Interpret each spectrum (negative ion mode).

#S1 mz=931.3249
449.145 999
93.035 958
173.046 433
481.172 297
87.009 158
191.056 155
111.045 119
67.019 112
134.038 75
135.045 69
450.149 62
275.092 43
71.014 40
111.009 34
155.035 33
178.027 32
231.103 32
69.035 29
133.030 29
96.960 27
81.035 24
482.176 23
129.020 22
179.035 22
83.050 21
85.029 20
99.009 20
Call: Low-mass fragments fit 111.045 C6H7O2-, 93.035 C6H5O-, 87.009 C3H3O3-, 67.019 C4H3O-. No formula scored well. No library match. Collision energy 27.5.

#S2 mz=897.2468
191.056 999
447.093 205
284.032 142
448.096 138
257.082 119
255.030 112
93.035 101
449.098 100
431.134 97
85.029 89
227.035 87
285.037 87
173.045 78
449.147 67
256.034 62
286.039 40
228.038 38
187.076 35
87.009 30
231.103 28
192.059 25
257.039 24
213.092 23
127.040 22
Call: Low-mass fragments fit 93.035 C6H5O-, 85.029 C4H5O2-. No formula scored well. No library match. Collision energy 27.5.

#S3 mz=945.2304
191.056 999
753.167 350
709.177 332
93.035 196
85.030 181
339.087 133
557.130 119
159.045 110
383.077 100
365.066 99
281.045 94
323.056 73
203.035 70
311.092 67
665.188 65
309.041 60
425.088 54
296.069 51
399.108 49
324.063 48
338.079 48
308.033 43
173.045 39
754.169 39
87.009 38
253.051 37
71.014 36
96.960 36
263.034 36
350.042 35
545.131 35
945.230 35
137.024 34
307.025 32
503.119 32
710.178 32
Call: Tentative composition C43H45O24-. Collision energy 27.5.
Peak formulas, by exact mass: 85.030 C4H5O2- | 93.035 C6H5O- | 159.045 C10H7O2- | 191.056 C7H11O6- | 203.035 C11H7O4- | 309.041 C17H9O6- | 323.056 C18H11O6- | 365.066 C20H13O7- | 383.077 C20H15O8- | 425.088 C22H17O9- | 557.130 C27H25O13- | 665.188 C34H33O14- | 709.177 C35H33O16- | 753.167 C36H33O18- | 945.230 C43H45O24- (precursor)

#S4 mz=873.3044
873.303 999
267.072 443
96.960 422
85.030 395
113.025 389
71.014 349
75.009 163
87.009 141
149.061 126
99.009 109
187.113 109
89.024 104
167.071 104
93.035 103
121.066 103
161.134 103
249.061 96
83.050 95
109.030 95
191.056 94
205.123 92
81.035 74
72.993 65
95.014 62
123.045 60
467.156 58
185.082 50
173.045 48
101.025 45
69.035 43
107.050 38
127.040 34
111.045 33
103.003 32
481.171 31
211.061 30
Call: Tentative composition C39H53O22-. Collision energy 27.5.
Peak formulas, by exact mass: 69.035 C4H5O- | 71.014 C3H3O2- | 72.993 C2HO3- | 75.009 C2H3O3- | 81.035 C5H5O- | 83.050 C5H7O- | 85.030 C4H5O2- | 87.009 C3H3O3- | 89.024 C3H5O3- | 93.035 C6H5O- | 95.014 C5H3O2- | 99.009 C4H3O3- | 101.025 C4H5O3- | 103.003 C3H3O4- | 107.050 C7H7O- | 109.030 C6H5O2- | 111.045 C6H7O2- | 113.025 C5H5O3- | 121.066 C8H9O- | 123.045 C7H7O2- | 127.040 C6H7O3- | 149.061 C9H9O2- | 161.134 C12H17- | 167.071 C9H11O3- | 173.045 C7H9O5- | 185.082 C9H13O4- | 187.113 C13H15O- | 191.056 C7H11O6- | 205.123 C13H17O2- | 211.061 C10H11O5- | 249.061 C9H13O8- | 267.072 C9H15O9- | 467.156 C22H27O11- | 873.303 C39H53O22- (precursor)

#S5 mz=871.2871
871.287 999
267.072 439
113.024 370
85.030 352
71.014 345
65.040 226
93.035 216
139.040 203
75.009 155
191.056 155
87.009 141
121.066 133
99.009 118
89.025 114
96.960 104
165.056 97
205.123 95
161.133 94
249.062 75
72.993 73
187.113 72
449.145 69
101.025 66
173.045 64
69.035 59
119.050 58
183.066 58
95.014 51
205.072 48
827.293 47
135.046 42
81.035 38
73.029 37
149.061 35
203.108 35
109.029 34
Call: Tentative composition C39H51O22-. Collision energy 27.5.
Peak formulas, by exact mass: 65.040 C5H5- | 69.035 C4H5O- | 71.014 C3H3O2- | 72.993 C2HO3- | 73.029 C3H5O2- | 75.009 C2H3O3- | 81.035 C5H5O- | 85.030 C4H5O2- | 87.009 C3H3O3- | 89.025 C3H5O3- | 93.035 C6H5O- | 95.014 C5H3O2- | 99.009 C4H3O3- | 101.025 C4H5O3- | 109.029 C6H5O2- | 113.024 C5H5O3- | 119.050 C8H7O- | 121.066 C8H9O- | 135.046 C8H7O2- | 139.040 C7H7O3- | 149.061 C9H9O2- | 161.133 C12H17- | 165.056 C9H9O3- | 173.045 C7H9O5- | 183.066 C9H11O4- | 187.113 C13H15O- | 191.056 C7H11O6- | 203.108 C13H15O2- | 205.072 C8H13O6- | 205.123 C13H17O2- | 249.062 C9H13O8- | 267.072 C9H15O9- | 449.145 C22H25O10- | 871.287 C39H51O22- (precursor)

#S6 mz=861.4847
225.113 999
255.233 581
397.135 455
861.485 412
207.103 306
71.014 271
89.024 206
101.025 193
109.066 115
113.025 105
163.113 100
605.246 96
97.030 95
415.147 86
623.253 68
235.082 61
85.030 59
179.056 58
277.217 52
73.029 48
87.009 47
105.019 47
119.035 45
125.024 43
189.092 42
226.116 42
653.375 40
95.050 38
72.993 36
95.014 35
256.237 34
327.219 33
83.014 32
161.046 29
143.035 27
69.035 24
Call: C43H73O17-; most likely C43H74O17 as [M-H]-. No structure assigned. Collision energy 27.5.
Peak formulas, by exact mass: 71.014 C3H3O2- | 73.029 C3H5O2- | 85.030 C4H5O2- | 87.009 C3H3O3- | 89.024 C3H5O3- | 97.030 C5H5O2- | 101.025 C4H5O3- | 105.019 C3H5O4- | 109.066 C7H9O- | 113.025 C5H5O3- | 119.035 C4H7O4- | 125.024 C6H5O3- | 163.113 C11H15O- | 179.056 C6H11O6- | 189.092 C12H13O2- | 207.103 C12H15O3- | 225.113 C12H17O4- | 235.082 C9H15O7- | 255.233 C16H31O2- | 277.217 C18H29O2- | 415.147 C15H27O13- | 605.246 C27H41O15- | 861.485 C43H73O17- (precursor)

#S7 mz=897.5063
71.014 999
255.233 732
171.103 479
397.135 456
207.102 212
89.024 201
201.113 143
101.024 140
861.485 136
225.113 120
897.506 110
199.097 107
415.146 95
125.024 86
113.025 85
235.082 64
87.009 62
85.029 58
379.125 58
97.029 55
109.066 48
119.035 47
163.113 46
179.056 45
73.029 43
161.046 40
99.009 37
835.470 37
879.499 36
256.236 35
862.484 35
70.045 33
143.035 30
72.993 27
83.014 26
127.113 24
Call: C43H77O19-; most likely C43H78O19 as [M-H]-. No structure assigned. Collision energy 27.5.
Peak formulas, by exact mass: 71.014 C3H3O2- | 73.029 C3H5O2- | 85.029 C4H5O2- | 87.009 C3H3O3- | 89.024 C3H5O3- | 97.029 C5H5O2- | 101.024 C4H5O3- | 109.066 C7H9O- | 113.025 C5H5O3- | 119.035 C4H7O4- | 125.024 C6H5O3- | 161.046 C6H9O5- | 163.113 C11H15O- | 171.103 C9H15O3- | 179.056 C6H11O6- | 199.097 C10H15O4- | 201.113 C10H17O4- | 207.102 C12H15O3- | 225.113 C12H17O4- | 255.233 C16H31O2- | 379.125 C15H23O11- | 397.135 C15H25O12- | 415.146 C15H27O13- | 861.485 C43H73O17- (2 H2O lost) | 897.506 C43H77O19- (precursor)

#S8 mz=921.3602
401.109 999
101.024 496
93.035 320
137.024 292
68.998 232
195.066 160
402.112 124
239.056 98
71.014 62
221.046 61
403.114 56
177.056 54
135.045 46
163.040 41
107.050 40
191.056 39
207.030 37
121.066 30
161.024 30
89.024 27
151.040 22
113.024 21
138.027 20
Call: Low-mass fragments fit 101.024 C4H5O3-, 93.035 C6H5O-, 71.014 C3H3O2-. No formula scored well. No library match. Collision energy 27.5.

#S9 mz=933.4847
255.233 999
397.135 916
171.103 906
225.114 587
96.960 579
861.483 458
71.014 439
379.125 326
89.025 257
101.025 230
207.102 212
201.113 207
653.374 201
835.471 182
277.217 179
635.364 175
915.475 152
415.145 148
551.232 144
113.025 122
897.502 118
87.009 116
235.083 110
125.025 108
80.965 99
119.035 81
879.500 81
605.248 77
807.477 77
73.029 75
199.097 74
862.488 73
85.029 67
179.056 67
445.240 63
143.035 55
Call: Precursor loses H2O to 915.475. Low-mass fragments fit 171.103 C9H15O3-, 143.035 C6H7O4-, 125.025 C6H5O3-, 119.035 C4H7O4-, 113.025 C5H5O3-, 101.025 C4H5O3-, 89.025 C3H5O3-, 87.009 C3H3O3-, 85.029 C4H5O2-, 73.029 C3H5O2-, 71.014 C3H3O2-. No formula scored well. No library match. Collision energy 27.5.

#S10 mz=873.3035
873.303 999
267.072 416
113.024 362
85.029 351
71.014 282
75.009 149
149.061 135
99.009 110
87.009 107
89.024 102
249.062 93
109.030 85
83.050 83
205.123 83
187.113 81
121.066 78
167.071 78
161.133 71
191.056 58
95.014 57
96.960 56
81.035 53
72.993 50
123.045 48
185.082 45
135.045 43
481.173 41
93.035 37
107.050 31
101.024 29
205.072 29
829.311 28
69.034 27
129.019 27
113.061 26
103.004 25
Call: Tentative composition C39H53O22-. Collision energy 27.5.
Peak formulas, by exact mass: 69.034 C4H5O- | 71.014 C3H3O2- | 72.993 C2HO3- | 75.009 C2H3O3- | 81.035 C5H5O- | 83.050 C5H7O- | 85.029 C4H5O2- | 87.009 C3H3O3- | 89.024 C3H5O3- | 93.035 C6H5O- | 95.014 C5H3O2- | 99.009 C4H3O3- | 101.024 C4H5O3- | 103.004 C3H3O4- | 107.050 C7H7O- | 109.030 C6H5O2- | 113.024 C5H5O3- | 113.061 C6H9O2- | 121.066 C8H9O- | 123.045 C7H7O2- | 129.019 C5H5O4- | 135.045 C8H7O2- | 149.061 C9H9O2- | 161.133 C12H17- | 167.071 C9H11O3- | 185.082 C9H13O4- | 187.113 C13H15O- | 191.056 C7H11O6- | 205.072 C8H13O6- | 205.123 C13H17O2- | 249.062 C9H13O8- | 267.072 C9H15O9- | 481.173 C23H29O11- | 873.303 C39H53O22- (precursor)

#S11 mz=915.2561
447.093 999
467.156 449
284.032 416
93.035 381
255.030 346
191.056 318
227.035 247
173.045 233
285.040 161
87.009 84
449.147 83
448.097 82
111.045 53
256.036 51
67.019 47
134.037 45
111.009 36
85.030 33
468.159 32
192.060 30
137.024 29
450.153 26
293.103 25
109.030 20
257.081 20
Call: Tentative composition C43H47O22-. Collision energy 27.5.
Peak formulas, by exact mass: 67.019 C4H3O- | 87.009 C3H3O3- | 93.035 C6H5O- | 111.045 C6H7O2- | 173.045 C7H9O5- | 191.056 C7H11O6- | 227.035 C13H7O4- | 284.032 C15H8O6-• | 447.093 C21H19O11- | 449.147 C22H25O10- | 467.156 C22H27O11-

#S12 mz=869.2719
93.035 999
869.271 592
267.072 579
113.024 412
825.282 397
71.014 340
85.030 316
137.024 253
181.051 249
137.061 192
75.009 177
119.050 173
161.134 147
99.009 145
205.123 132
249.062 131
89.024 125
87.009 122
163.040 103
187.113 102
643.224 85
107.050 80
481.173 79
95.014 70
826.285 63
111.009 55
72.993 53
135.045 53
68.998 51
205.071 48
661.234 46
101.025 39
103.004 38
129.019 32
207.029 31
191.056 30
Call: C39H49O22-; most likely C39H50O22 as [M-H]-. No structure assigned. Collision energy 27.5.
Peak formulas, by exact mass: 68.998 C3HO2- | 71.014 C3H3O2- | 72.993 C2HO3- | 75.009 C2H3O3- | 85.030 C4H5O2- | 87.009 C3H3O3- | 89.024 C3H5O3- | 93.035 C6H5O- | 95.014 C5H3O2- | 99.009 C4H3O3- | 107.050 C7H7O- | 111.009 C5H3O3- | 113.024 C5H5O3- | 119.050 C8H7O- | 135.045 C8H7O2- | 137.024 C7H5O3- | 137.061 C8H9O2- | 161.134 C12H17- | 163.040 C9H7O3- | 181.051 C9H9O4- | 187.113 C13H15O- | 205.123 C13H17O2- | 249.062 C9H13O8- | 267.072 C9H15O9- | 481.173 C23H29O11- | 643.224 C29H39O16- | 825.282 C38H49O20- (CO2 lost) | 869.271 C39H49O22- (precursor)

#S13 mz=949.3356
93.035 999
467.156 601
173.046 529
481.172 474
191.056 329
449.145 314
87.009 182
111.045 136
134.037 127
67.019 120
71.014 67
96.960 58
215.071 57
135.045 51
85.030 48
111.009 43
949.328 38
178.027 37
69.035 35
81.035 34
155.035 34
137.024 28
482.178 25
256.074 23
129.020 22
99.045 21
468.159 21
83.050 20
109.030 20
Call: Low-mass fragments fit 111.045 C6H7O2-, 93.035 C6H5O-, 87.009 C3H3O3-, 71.014 C3H3O2-, 67.019 C4H3O-. No formula scored well. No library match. Collision energy 27.5.

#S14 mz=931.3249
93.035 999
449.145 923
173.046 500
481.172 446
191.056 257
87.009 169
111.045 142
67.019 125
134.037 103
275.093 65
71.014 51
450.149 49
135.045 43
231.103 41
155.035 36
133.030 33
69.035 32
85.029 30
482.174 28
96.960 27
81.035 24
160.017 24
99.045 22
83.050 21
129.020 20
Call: Low-mass fragments fit 111.045 C6H7O2-, 93.035 C6H5O-, 87.009 C3H3O3-, 71.014 C3H3O2-, 67.019 C4H3O-. No formula scored well. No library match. Collision energy 27.5.

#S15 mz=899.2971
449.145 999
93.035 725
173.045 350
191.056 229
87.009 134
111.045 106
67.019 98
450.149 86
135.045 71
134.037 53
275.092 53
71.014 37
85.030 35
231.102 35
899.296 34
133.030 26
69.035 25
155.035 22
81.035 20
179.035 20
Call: Tentative composition C44H51O20-. Collision energy 27.5.
Peak formulas, by exact mass: 67.019 C4H3O- | 87.009 C3H3O3- | 93.035 C6H5O- | 111.045 C6H7O2- | 135.045 C8H7O2- | 173.045 C7H9O5- | 191.056 C7H11O6- | 275.092 C15H15O5- | 449.145 C22H25O10- | 899.296 C44H51O20- (precursor)

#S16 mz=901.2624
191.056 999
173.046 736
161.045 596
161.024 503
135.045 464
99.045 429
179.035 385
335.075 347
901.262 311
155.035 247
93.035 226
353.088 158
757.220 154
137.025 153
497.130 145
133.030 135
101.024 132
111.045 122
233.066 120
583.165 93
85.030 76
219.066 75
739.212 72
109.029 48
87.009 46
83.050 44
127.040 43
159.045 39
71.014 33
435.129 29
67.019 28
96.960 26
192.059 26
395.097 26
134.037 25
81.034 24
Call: Tentative composition C39H49O24-. Collision energy 27.5.
Peak formulas, by exact mass: 83.050 C5H7O- | 85.030 C4H5O2- | 87.009 C3H3O3- | 93.035 C6H5O- | 99.045 C5H7O2- | 101.024 C4H5O3- | 109.029 C6H5O2- | 111.045 C6H7O2- | 127.040 C6H7O3- | 133.030 C8H5O2- | 135.045 C8H7O2- | 137.025 C7H5O3- | 155.035 C7H7O4- | 161.024 C9H5O3- | 161.045 C6H9O5- | 173.046 C7H9O5- | 179.035 C9H7O4- | 191.056 C7H11O6- | 219.066 C12H11O4- | 233.066 C9H13O7- | 353.088 C16H17O9- | 497.130 C22H25O13- | 739.212 C33H39O19- | 757.220 C33H41O20- | 901.262 C39H49O24- (precursor)

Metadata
Organism listed for the study: Gardenia jasminoides
Instrument: Q Exactive
Title: Reference metabolome of Gardenia jasminoides, several tissues, redundant spectra removed
